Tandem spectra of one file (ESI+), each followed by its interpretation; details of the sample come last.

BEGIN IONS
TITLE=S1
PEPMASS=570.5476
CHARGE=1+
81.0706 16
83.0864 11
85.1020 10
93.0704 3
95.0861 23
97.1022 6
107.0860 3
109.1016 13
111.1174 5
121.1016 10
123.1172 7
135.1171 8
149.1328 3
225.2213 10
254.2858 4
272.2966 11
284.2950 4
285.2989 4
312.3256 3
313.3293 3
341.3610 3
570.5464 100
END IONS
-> By mass alone: 109.1016 C8H13+, 95.0861 C7H11+, 85.1020 C6H13+, 83.0864 C6H11+, 81.0706 C6H9+. Formula candidates: C35H72NO4+ 0.37. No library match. RT 8.1 min. Collision energy 25.

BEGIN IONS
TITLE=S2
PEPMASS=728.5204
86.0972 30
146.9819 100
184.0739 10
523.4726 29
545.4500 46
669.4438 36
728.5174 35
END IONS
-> C38H76NNaO8P+; most likely C38H76NO8P as [M+Na]+. No structure assigned. Likely class: Glycerophospholipids. Estimated probability 0.89. RT 8.1 min. Collision energy 25.

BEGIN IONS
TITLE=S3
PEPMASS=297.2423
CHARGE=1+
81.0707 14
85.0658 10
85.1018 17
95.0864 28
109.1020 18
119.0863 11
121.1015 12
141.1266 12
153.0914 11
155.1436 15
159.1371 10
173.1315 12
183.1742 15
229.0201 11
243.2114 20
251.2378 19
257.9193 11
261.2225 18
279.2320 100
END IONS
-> Neutral losses: H2O to 279.2320, 2 H2O to 261.2225, CH2O2 to 251.2378, 3 H2O to 243.2114. Fragments: 251.2378 C17H31O+, 243.2114 C18H27+, 95.0864 C7H11+. Composition C18H33O3+; not identified further. Estimated probability 0.99. RT 8.1 min. Collision energy 25.

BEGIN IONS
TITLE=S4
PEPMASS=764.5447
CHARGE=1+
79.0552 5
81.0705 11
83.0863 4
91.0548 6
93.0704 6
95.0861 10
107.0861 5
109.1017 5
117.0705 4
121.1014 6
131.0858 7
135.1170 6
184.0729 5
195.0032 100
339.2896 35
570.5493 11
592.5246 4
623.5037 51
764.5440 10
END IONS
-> Best ion formula, uncertain: C40H79NO10P+. This spectrum alone may not be enough to confirm it. The spectrum may be mixed. RT 8.0 min. Collision energy 25.

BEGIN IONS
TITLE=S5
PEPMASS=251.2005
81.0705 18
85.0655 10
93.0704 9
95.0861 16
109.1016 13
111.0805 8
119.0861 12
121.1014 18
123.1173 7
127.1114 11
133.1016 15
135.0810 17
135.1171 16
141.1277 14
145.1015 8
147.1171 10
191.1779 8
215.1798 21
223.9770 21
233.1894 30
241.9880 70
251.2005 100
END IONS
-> Neutral losses: 2 H2O to 215.1798. Peaks explained: 215.1798 C16H23+, 135.1171 C10H15+, 135.0810 C9H11O+, 121.1014 C9H13+, 95.0861 C7H11+, 81.0705 C6H9+. Composition C16H27O2+; not identified further. Estimated probability 0.91. RT 8.1 min. Collision energy 25.

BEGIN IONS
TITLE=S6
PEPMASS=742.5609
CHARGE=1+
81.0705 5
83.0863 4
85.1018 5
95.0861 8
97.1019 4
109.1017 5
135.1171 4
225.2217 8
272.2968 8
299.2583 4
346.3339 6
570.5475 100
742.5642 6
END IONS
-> By mass alone: 95.0861 C7H11+, 81.0705 C6H9+. No confident formula. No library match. RT 8.0 min. Collision energy 25.

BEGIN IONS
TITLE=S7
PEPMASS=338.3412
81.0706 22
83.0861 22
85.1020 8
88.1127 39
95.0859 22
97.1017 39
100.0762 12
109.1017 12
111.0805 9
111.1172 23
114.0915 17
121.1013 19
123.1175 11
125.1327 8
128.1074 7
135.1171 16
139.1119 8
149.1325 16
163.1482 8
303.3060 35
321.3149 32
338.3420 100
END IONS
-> Neutral losses: H2O + NH3 to 303.3060. C22H44NO+; most likely C22H43NO as [M+H]+. No structure assigned. Likely class: Fatty Acyls. Estimated probability 0.95. RT 8.2 min. Collision energy 25.

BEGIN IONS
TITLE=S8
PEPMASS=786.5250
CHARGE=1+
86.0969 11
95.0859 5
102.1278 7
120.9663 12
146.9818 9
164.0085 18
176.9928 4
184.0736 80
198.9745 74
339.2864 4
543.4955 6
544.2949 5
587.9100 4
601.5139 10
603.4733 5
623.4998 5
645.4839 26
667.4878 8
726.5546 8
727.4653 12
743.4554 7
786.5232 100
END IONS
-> By mass alone: 102.1278 C6H16N+, 95.0859 C7H11+, 86.0969 C5H12N+. No confident formula. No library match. RT 8.1 min. Collision energy 25.

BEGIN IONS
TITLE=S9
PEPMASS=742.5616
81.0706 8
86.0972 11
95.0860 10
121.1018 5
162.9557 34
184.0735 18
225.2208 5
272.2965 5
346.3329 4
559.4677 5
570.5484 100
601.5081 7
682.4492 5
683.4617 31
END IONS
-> By mass alone: 95.0860 C7H11+, 86.0972 C5H12N+, 81.0706 C6H9+. No confident formula. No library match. RT 8.1 min. Collision energy 25.

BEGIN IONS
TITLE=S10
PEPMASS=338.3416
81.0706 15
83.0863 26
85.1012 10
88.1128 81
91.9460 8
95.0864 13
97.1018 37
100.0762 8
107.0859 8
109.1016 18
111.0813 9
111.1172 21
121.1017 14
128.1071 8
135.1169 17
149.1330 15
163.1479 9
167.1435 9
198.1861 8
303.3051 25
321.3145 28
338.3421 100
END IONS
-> Neutral losses: H2O + NH3 to 303.3051. Fragments: 111.1172 C8H15+, 97.1018 C7H13+, 88.1128 C5H14N+, 83.0863 C6H11+. Likely the lipid FA 22:1 amide (C22H43NO, [M+H]+). Estimated probability 0.82. RT 7.9 min. Collision energy 25.

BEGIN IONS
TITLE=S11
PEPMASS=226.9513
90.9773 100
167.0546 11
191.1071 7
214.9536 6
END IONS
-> Reads as inorganic or metal-containing ion. Estimated probability 0.65. RT 8.0 min. Collision energy 25.

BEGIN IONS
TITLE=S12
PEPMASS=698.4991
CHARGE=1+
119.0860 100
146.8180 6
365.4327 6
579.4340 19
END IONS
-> Best ion formula, uncertain: C42H68NO7+. Estimated probability 0.53. RT 7.9 min. Collision energy 25.

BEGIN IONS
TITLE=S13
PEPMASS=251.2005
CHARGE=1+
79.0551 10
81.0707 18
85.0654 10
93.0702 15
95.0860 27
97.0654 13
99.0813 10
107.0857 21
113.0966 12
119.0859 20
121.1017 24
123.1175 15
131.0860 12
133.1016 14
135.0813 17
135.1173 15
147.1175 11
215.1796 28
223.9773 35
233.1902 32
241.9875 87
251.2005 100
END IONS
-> Neutral losses: H2O to 233.1902, 2 H2O to 215.1796. Fragments: 121.1017 C9H13+, 119.0859 C9H11+, 107.0857 C8H11+, 95.0860 C7H11+. Composition C16H27O2+; not identified further. Estimated probability 0.91. RT 7.9 min. Collision energy 25.

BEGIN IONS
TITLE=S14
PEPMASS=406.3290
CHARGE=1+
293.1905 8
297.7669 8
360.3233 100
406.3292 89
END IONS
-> Best ion formula, uncertain: C23H45NNaO3+. This scan alone may not settle the call. RT 7.9 min. Collision energy 25.

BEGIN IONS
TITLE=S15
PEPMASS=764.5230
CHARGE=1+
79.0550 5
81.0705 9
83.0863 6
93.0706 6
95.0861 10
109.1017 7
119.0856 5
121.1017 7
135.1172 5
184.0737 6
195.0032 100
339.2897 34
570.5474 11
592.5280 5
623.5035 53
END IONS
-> Composition C43H75NO8P+; not identified further. This scan alone may not settle the call. RT 8.0 min. Collision energy 25.

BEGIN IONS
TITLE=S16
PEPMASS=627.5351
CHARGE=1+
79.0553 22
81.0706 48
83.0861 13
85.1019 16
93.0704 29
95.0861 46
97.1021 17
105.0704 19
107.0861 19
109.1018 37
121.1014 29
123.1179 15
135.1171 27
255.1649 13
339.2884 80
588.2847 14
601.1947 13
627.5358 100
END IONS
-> Assigned ions: 109.1018 C8H13+, 95.0861 C7H11+, 81.0706 C6H9+. Composition C41H71O4+; not identified further. Likely class: Glycerolipids. Estimated probability 0.98. RT 8.0 min. Collision energy 25.

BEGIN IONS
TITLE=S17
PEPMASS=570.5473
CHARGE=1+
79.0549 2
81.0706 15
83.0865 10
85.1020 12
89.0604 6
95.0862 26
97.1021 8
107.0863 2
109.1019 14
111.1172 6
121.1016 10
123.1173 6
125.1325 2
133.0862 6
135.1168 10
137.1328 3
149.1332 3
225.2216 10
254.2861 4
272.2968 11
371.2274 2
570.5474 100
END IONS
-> By mass alone: 109.1019 C8H13+, 95.0862 C7H11+, 85.1020 C6H13+, 83.0865 C6H11+, 81.0706 C6H9+. No confident formula. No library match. RT 8.2 min. Collision energy 25.

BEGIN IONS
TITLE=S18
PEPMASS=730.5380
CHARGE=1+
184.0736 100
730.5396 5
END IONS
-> C40H77NO8P+; most likely C40H76NO8P as [M+H]+. No structure assigned. Likely class: Glycerophospholipids. Estimated probability 0.88. RT 7.9 min. Collision energy 25.

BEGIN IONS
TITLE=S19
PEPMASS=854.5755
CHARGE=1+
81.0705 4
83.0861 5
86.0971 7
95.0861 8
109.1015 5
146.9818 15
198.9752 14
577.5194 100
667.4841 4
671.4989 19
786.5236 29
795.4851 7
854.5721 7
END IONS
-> Best ion formula, uncertain: C43H85NO13P+. This ion alone may not settle the call. RT 8.1 min. Collision energy 25.

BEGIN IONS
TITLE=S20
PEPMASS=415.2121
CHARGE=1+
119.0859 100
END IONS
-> Best ion formula, uncertain: C24H31O6+. Estimated probability 0.77. RT 8.2 min. Collision energy 25.
Ranked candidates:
- 0.30 Schizandrin, COc1cc2c(c(OC)c1OC)-c1c(cc(OC)c(OC)c1OC)CC(C)(O)C(C)C2 as [M+H-H2O]+
- 0.03 CCc1ccc(C2OC3COC(c4ccc(CC)cc4)OC3C(C(O)CO)O2)cc1 as [M+H]+
- 0.67 none of these

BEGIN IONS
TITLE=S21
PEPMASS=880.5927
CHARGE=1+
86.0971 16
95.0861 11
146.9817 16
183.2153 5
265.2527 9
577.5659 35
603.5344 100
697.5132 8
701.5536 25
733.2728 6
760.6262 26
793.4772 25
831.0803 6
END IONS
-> Best ion formula, uncertain: C45H87NO13P+. This scan alone may not settle the call. RT 8.3 min. Collision energy 25.

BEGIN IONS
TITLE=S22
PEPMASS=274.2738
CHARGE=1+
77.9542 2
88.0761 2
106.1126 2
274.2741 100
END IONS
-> Best ion formula, uncertain: C16H36NO2+. RT 8.0 min. Collision energy 25.

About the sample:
Organism: Homo sapiens
Instrument: Thermo Q Exactive Orbitrap
Sample metadata: blank injection
Sample: genotype: control shRNA (shNC); method: positive ion mode; extract: methanol-chloroform lipid extraction; strain: RCC4; medium: DMEM with 10% fetal bovine serum; material: renal cancer cells
Project: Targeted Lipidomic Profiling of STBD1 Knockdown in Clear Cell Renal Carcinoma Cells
